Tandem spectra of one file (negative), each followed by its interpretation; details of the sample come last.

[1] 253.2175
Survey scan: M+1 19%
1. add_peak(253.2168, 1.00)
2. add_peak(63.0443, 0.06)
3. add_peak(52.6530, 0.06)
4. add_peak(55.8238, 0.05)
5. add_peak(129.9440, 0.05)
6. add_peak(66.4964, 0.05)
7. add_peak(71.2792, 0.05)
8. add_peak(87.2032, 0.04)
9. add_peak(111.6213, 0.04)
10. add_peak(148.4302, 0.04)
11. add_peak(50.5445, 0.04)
Ion formula probably C16H29O2-. A better scan would help confirm this. RT = 4.6 min Energy setting: 35.

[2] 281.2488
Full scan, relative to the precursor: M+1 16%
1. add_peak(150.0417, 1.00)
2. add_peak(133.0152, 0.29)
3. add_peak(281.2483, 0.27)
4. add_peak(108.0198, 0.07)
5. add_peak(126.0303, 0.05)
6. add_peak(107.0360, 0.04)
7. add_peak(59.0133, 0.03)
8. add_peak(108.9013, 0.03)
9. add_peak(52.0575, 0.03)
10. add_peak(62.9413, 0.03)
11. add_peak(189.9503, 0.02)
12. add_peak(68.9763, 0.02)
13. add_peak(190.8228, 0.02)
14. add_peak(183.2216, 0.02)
Ion formula probably C18H33O2-. Much of the strong signal is not assigned to this ion. RT = 4.6 min Energy setting: 35.

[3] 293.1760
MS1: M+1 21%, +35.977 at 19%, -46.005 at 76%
1. add_peak(221.1545, 1.00) [C14H21O2-]
2. add_peak(236.1050, 0.57) [C13H16O4-•]
3. add_peak(220.1467, 0.52) [C14H20O2-•]
4. add_peak(149.9919, 0.13)
5. add_peak(74.8804, 0.12)
6. add_peak(150.0051, 0.12)
7. add_peak(136.1172, 0.11)
8. add_peak(201.7756, 0.11)
9. add_peak(149.9853, 0.11)
10. add_peak(89.0327, 0.11)
11. add_peak(150.9771, 0.10)
12. add_peak(151.9527, 0.10)
13. add_peak(108.8652, 0.10)
The ion is C17H25O4-. A better scan would help confirm this. RT = 4.6 min Energy setting: 35.

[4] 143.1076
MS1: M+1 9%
1. add_peak(59.0135, 1.00) [C2H3O2-]
2. add_peak(143.1074, 0.35) [C8H15O2- precursor]
The ion is C8H15O2-. A better scan would help confirm this. RT = 4.6 min Energy setting: 35.
Chance of each structure for C8H16O2 [M-H]-: Hexyl acetate, CCCCCCOC(C)=O: 22%; not listed: 78%

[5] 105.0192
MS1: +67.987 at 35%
1. add_peak(59.0135, 1.00) [C2H3O2-]
2. add_peak(105.0187, 0.03) [C3H5O4- precursor]
Ion formula probably C3H5O4-. RT = 4.6 min Energy setting: 35.

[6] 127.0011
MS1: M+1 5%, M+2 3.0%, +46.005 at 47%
1. add_peak(59.0135, 1.00) [C2H3O2-]
2. add_peak(71.0015, 0.10)
3. add_peak(75.8881, 0.09)
4. add_peak(69.0315, 0.09)
5. add_peak(117.1215, 0.08)
Ion formula probably C3H4NaO4-. Another ion of the same compound would help confirm this. RT = 4.6 min Energy setting: 35.

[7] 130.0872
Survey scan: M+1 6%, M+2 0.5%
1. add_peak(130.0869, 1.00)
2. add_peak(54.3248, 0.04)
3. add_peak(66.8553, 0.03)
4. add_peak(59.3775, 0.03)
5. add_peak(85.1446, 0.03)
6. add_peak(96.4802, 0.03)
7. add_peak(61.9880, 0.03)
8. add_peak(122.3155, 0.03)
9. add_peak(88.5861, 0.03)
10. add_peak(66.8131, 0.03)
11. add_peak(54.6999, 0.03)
The ion is C6H12NO2-. A better scan would help confirm this. RT = 4.6 min Energy setting: 35.

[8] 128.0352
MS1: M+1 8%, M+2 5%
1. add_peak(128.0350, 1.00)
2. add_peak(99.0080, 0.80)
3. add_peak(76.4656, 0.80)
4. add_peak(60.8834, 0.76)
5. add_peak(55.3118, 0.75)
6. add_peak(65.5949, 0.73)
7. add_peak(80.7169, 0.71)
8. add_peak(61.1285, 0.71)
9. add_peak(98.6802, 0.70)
The ion is C5H6NO3-. A better scan would help confirm this. Much of the strong signal is not assigned to this ion. RT = 4.6 min Energy setting: 35.

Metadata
Sample origin: Vibrio cholerae
Mass spectrometer: Thermo Fusion Orbitrap
Material: bacterial cells
Strain: N16961 background
Method: hilic neg
This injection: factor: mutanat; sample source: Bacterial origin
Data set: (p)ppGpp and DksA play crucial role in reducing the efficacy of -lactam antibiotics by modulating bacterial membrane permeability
